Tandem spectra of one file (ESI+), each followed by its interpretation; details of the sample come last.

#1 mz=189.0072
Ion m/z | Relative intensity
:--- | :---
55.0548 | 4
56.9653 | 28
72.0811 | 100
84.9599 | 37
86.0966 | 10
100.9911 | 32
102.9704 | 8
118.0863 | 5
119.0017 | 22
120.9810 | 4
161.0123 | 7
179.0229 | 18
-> Probably not a sample metabolite as such: calcium adduct ion, CaC5H9O5+. Confidence 0.66. Observed at 0.3 min.

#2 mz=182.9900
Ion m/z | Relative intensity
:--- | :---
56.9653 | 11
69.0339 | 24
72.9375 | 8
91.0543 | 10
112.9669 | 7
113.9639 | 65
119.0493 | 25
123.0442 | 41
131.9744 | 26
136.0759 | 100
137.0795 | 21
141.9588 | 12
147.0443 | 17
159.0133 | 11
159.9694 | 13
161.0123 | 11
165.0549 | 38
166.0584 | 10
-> Reads as inorganic or metal-containing ion. A better scan would help confirm this. Confidence 0.78. Observed at 0.4 min.

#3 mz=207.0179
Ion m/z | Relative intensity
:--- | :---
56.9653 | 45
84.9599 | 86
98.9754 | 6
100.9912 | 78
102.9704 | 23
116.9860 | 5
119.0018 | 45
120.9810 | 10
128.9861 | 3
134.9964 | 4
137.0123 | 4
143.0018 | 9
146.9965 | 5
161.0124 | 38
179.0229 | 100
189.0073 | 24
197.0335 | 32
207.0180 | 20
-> Probably not a sample metabolite as such: calcium adduct ion, CaC5H11O6+. Confidence 0.72. Observed at 0.3 min.

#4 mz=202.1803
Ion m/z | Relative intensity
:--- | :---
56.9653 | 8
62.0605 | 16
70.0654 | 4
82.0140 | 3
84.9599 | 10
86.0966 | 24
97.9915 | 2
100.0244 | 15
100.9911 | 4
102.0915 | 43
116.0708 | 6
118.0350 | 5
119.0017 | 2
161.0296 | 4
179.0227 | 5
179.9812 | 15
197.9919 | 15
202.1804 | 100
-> Fragment formulas: 116.0708 C5H10NO2+, 102.0915 C5H12NO+, 86.0966 C5H12N+, 62.0605 C2H8NO+. Likely formula C11H23NO2 ([M+H]+, ion C11H24NO2+). Confidence 0.83. Observed at 0.3 min.
Possible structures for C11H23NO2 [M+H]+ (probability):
  18% 4-Hydroxy-1-(2-hydroxyethyl)-2,2,6,6-tetramethylpiperidine, CC1(C)CC(O)CC(C)(C)N1CCO
  82% other

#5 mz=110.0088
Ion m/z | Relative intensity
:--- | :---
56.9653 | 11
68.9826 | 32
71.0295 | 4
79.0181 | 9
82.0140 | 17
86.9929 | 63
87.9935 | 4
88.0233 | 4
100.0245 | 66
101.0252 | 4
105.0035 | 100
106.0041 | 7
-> Probably not a sample metabolite as such: magnesium adduct ion, MgC3H4NO2+. Confidence 0.97. Observed at 0.3 min.

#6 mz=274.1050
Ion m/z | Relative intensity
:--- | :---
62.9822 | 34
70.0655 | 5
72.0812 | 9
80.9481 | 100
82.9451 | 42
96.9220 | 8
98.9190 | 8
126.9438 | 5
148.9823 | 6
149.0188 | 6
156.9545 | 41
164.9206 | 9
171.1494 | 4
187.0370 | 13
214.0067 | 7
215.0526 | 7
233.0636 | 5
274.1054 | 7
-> Ion formula probably C10H21KNO5+. Another ion of the same compound would help confirm this. Much of the strong signal is not assigned to this ion. Observed at 0.3 min.

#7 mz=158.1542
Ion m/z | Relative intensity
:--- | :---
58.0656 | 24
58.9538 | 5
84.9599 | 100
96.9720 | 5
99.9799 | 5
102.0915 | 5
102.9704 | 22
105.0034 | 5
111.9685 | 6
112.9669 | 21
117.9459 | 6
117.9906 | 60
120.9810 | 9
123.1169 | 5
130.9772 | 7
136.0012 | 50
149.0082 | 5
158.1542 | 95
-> Assigned ions: 123.1169 C9H15+, 102.0915 C5H12NO+, 58.0656 C3H8N+. Ion formula probably C9H20NO+. Much of the strong signal is not assigned to this ion. Observed at 0.3 min.

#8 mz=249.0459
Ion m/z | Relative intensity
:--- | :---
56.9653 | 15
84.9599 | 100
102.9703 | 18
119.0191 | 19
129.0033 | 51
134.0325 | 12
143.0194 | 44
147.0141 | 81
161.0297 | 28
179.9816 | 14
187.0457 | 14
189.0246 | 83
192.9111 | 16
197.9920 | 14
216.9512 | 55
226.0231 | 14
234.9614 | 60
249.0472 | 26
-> Losses from the precursor: C2H4O2 to 189.0246. Formula: undetermined. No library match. Observed at 0.3 min.

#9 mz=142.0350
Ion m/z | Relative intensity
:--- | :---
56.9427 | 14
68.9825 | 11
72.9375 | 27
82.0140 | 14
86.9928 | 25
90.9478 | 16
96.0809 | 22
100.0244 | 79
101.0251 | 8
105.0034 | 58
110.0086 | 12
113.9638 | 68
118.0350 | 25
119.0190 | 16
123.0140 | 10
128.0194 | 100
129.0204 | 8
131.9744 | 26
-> Losses from the precursor: CH4O to 110.0086, C2H2O to 100.0244, C2H4O2 to 82.0140. Formula: undetermined. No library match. Observed at 0.3 min.

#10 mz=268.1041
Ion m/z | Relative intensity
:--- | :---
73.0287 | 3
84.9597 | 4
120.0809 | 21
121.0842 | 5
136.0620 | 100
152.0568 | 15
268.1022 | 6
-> Losses from the precursor: C5H8O4 to 136.0620. Fragment formulas: 152.0568 C5H6N5O+, 136.0620 C5H6N5+, 120.0809 C8H10N+. [M+H]+ of C10H13N5O4; best candidate, uncertain: Adenosine, Nc1ncnc2c1ncn2C1OC(CO)C(O)C1O. Class: Purine nucleosides. Confidence 0.65. Observed at 0.4 min.
Possible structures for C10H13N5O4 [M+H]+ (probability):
  65% Adenosine, Nc1ncnc2c1ncn2C1OC(CO)C(O)C1O
  35% other

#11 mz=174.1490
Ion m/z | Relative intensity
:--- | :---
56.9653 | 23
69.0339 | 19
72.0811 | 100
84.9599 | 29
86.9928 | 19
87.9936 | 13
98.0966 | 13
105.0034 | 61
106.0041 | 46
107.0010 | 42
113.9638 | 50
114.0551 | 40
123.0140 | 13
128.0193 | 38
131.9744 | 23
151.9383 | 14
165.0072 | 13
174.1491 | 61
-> The ion is C9H20NO2+. Much of the strong signal is not assigned to this ion. Observed at 0.3 min.

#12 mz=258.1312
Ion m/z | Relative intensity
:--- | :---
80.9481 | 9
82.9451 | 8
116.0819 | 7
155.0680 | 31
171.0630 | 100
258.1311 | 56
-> Peaks explained: 171.0630 C6H12NaO4+, 155.0680 C6H12NaO3+. Ion formula probably C10H21NNaO5+. Confidence 0.63. Observed at 0.3 min.

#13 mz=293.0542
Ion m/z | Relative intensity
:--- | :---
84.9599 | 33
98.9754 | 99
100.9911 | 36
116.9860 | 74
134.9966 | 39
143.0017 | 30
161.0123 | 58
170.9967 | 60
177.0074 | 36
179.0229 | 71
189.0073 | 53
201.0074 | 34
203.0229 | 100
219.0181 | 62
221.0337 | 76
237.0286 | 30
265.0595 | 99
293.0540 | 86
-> Probably not a sample metabolite as such: calcium adduct ion, CaC9H17O8+. Confidence 0.96. Observed at 0.4 min.

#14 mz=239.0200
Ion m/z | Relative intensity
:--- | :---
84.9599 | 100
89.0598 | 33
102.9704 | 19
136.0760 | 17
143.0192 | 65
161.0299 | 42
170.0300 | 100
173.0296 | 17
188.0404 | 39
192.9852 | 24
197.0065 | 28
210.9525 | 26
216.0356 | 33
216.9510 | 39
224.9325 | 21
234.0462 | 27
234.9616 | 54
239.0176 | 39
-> Formula: undetermined. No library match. Observed at 0.3 min.

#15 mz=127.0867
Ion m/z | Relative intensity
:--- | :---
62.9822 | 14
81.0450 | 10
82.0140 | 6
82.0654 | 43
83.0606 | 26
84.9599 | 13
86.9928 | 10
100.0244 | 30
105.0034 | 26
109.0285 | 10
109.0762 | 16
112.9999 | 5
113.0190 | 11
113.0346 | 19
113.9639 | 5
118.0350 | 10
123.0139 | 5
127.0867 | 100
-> Losses from the precursor: H2O to 109.0762, CH3NO to 82.0654, C2H6O to 81.0450. Assigned ions: 109.0762 C6H9N2+, 83.0606 C4H7N2+, 82.0654 C5H8N+, 81.0450 C4H5N2+. Likely formula C6H10N2O ([M+H]+, ion C6H11N2O+). Observed at 0.3 min.

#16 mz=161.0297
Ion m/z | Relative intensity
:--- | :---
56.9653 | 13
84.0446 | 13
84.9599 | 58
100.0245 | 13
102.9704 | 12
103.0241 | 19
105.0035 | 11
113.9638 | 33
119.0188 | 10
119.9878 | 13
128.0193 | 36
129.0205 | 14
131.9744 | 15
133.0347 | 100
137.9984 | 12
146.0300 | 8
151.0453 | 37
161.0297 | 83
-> Probably not a sample metabolite as such: magnesium adduct ion, MgC4H9O5+. A better scan would help confirm this. Confidence 0.92. Observed at 0.3 min.

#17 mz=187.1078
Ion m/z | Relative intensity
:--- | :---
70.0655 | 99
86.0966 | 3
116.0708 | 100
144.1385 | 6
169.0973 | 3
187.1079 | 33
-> Fragment formulas: 116.0708 C5H10NO2+, 70.0655 C4H8N+. [M+H]+ of C8H14N2O3; probably Alanyl-proline, CC(N)C(=O)N1CCCC1C(=O)O or a near isomer. Class: Carboxylic acids and derivatives. Confidence 0.72. Observed at 0.3 min.
Possible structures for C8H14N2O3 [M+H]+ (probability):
  72% Alanyl-proline, CC(N)C(=O)N1CCCC1C(=O)O
  28% other

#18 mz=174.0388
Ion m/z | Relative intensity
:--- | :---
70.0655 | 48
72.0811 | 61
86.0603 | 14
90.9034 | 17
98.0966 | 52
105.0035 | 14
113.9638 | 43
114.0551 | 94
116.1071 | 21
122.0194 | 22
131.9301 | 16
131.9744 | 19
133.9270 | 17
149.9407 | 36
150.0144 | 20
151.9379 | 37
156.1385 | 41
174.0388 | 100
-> Ion formula probably C5H5N5NaO+. Another ion of the same compound would help confirm this. Much of the strong signal is not assigned to this ion. Observed at 0.3 min.

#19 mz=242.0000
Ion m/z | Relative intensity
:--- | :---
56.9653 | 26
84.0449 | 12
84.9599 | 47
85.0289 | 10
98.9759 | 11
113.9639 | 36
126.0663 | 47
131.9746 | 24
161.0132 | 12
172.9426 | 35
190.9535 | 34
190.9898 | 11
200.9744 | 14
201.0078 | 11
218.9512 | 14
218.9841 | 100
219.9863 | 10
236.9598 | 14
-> Reads as inorganic or metal-containing ion. A better scan would help confirm this. Confidence 0.78. Observed at 0.4 min.

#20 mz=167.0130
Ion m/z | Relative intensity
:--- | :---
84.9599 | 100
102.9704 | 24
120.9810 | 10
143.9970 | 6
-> Reads as inorganic or metal-containing ion. Confidence 0.80. Observed at 0.3 min.

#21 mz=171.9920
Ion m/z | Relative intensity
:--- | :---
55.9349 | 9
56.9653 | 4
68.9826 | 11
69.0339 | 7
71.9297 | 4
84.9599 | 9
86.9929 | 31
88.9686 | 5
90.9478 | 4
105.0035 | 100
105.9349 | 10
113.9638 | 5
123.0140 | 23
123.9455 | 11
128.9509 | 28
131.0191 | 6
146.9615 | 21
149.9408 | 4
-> Reads as inorganic or metal-containing ion. A better scan would help confirm this. Confidence 0.78. Observed at 0.4 min.

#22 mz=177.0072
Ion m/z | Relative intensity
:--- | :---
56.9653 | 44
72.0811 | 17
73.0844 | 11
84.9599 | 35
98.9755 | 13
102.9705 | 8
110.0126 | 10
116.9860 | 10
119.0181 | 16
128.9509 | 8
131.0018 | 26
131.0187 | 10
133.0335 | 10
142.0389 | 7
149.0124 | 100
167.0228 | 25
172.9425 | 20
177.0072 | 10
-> Probably not a sample metabolite as such: calcium adduct ion, CaC4H9O5+. A better scan would help confirm this. Confidence 0.83. Observed at 0.3 min.

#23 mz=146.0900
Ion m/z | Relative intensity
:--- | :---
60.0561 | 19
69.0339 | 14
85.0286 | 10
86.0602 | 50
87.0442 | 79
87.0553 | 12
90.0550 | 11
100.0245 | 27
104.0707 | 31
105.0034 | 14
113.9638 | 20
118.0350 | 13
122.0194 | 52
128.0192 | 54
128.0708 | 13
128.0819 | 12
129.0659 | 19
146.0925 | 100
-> Likely formula C5H11N3O2 ([M+H]+, ion C5H12N3O2+). Confidence 0.82. Observed at 0.3 min.

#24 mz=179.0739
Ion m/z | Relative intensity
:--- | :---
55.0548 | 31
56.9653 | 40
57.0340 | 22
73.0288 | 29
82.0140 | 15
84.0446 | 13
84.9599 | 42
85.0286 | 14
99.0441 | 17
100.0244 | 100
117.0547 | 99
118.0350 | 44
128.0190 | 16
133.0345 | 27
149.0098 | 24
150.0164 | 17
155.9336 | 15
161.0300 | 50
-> The ion is C7H15O3S+. A better scan would help confirm this. Much of the strong signal is not assigned to this ion. Observed at 0.3 min.

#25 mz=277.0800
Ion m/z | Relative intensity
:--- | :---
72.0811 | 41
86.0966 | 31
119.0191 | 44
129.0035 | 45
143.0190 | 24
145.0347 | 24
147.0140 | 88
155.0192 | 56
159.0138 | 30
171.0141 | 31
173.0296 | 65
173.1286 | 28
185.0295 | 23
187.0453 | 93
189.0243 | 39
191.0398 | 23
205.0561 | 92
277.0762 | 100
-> Small ions: 86.0966 C5H12N+, 72.0811 C4H10N+. Commonly read as 86.0966 (leucine or isoleucine immonium), though other structures fit. Formula: undetermined. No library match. Observed at 0.4 min.

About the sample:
Source given for the study: environmental samples
Mass spectrometer: Q Exactive
Preparation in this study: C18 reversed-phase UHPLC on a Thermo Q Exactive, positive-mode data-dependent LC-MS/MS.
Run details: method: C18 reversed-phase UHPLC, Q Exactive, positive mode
Data set: EMP 500 Metabolomics
